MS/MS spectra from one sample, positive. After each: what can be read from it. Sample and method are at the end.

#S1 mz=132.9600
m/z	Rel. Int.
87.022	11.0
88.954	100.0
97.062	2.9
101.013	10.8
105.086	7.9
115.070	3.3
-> Reads as inorganic or metal-containing ion. This scan alone may not settle the call. Estimated probability 0.78. Retention 0.5 min.

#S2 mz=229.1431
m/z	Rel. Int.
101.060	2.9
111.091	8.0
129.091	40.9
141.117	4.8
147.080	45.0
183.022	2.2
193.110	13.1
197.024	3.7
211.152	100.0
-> Tentative composition C12H21O4+. This scan alone may not settle the call. Some main peaks are unassigned, so the spectrum may be mixed. Retention 0.5 min.

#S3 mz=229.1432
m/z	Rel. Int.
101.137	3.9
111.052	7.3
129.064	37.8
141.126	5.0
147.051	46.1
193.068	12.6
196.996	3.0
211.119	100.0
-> Tentative composition C12H21O4+. This scan alone may not settle the call. Some main peaks are unassigned, so the spectrum may be mixed. Retention 0.5 min.

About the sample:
Species: Homo sapiens
Mass spectrometer: LTQ Orbitrap Velos (Thermo Scientific)
Preparation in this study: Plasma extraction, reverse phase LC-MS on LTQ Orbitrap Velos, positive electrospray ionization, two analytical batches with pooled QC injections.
Sample: material: maternal plasma
Data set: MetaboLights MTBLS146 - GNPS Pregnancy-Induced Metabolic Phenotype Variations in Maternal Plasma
